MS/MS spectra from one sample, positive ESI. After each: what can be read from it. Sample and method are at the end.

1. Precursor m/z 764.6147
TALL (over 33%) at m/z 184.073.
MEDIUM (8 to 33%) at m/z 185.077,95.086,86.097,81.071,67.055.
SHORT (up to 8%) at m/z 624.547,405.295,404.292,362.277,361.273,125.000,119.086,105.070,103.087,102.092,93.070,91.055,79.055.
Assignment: Low-mass fragments fit 103.087 C4H11N2O+, 102.092 C5H12NO+, 95.086 C7H11+, 93.070 C7H9+, 91.055 C7H7+, 86.097 C5H12N+, 81.071 C6H9+, 79.055 C6H7+, 67.055 C5H7+. No confident formula. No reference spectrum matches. Retention 18.6 min.

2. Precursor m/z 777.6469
TALL (over 33%) at m/z 184.073.
MEDIUM (8 to 33%) at m/z 777.650 [C43H90N2O7P+ precursor],185.077,86.097 [C5H12N+].
SHORT (up to 8%) at m/z 186.078,125.000 [C2H6O4P+].
Assignment: Likely the lipid PC O-35:1 (C43H86NO7P, [M+NH4]+). Retention 18.6 min.

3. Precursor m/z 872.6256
TALL (over 33%) at m/z 792.671 [C48H90NO7+ loss of SO3],264.269 [C18H34N+].
MEDIUM (8 to 33%) at m/z 872.628 [C48H90NO10S+ precursor],282.279,252.268.
Assignment: Tentative composition C48H90NO10S+. Retention 18.6 min.

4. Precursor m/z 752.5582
TALL (over 33%) at m/z 752.559 [C43H79NO7P+ precursor],390.277 [C24H38O4+•],363.289,95.086 [C7H11+],81.071 [C6H9+].
MEDIUM (8 to 33%) at m/z 611.540 [C41H71O3+ loss of C2H8NO4P],486.299 [C25H45NO6P+],292.300,121.101 [C9H13+],109.102 [C8H13+],107.086 [C8H11+],93.070 [C7H9+],83.086 [C6H11+],79.055 [C6H7+],71.086 [C5H11+],69.071 [C5H9+],67.055 [C5H7+],57.071 [C4H9+],55.055 [C4H7+].
SHORT (up to 8%) at m/z 135.117 [C10H15+],133.101 [C10H13+],123.117 [C9H15+],119.086 [C9H11+],105.070 [C8H9+],97.102 [C7H13+],91.055 [C7H7+],85.102 [C6H13+],57.034 [C3H5O+].
Assignment: Tentatively the lipid PE O-38:5 (C43H78NO7P, [M+H]+). Retention 18.6 min.

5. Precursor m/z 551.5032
TALL (over 33%) at m/z 551.503 [C35H67O4+ precursor].
MEDIUM (8 to 33%) at m/z 439.203,383.140,109.102 [C8H13+],95.086 [C7H11+],85.102 [C6H13+],81.071 [C6H9+],71.086 [C5H11+],57.071 [C4H9+].
SHORT (up to 8%) at m/z 495.266,327.078,137.133 [C10H17+],123.117 [C9H15+],111.117 [C8H15+],97.102 [C7H13+],83.086 [C6H11+],69.071 [C5H9+],67.055 [C5H7+],55.055 [C4H7+].
Assignment: Tentative composition C35H67O4+. Retention 18.6 min.

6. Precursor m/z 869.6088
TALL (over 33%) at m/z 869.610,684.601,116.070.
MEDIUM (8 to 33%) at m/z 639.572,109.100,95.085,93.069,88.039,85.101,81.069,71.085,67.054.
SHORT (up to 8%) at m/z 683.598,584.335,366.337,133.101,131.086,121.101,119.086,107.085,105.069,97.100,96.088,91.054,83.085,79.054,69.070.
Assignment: Low-mass fragments fit 121.101 C9H13+, 119.086 C9H11+, 71.085 C5H11+, 69.070 C5H9+, 67.054 C5H7+. No confident formula. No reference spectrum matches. Retention 18.6 min.

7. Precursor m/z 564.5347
TALL (over 33%) at m/z 546.525 [C36H68NO2+ loss of H2O],262.253 [C18H32N+].
MEDIUM (8 to 33%) at m/z 280.263 [C18H34NO+],250.253.
SHORT (up to 8%) at m/z 564.536 [C36H70NO3+ precursor].
Assignment: Tentatively the lipid Cer 36:2;O2 (C36H69NO3, [M+H]+). Retention 18.7 min.

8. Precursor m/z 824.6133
TALL (over 33%) at m/z 808.667,264.269 [C18H34N+],262.253 [C18H32N+],184.073.
MEDIUM (8 to 33%) at m/z 646.614 [C42H80NO3+ loss of C5H7O5P],186.078,185.077,86.097 [C5H12N+].
SHORT (up to 8%) at m/z 282.279 [C18H36NO+],252.269 [C17H34N+],250.253 [C17H32N+],125.000 [C2H6O4P+].
Assignment: Tentative composition C47H87NO8P+. Likely class: Glycerophospholipids. Retention 18.7 min.

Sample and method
Organism: Mus musculus
Instrument: Q Exactive
This injection: genotype: wild type; extract: chloroform lipid extract, 3x diluted; material: whole brain; method: reverse phase LC, Q Exactive, positive mode
Dataset: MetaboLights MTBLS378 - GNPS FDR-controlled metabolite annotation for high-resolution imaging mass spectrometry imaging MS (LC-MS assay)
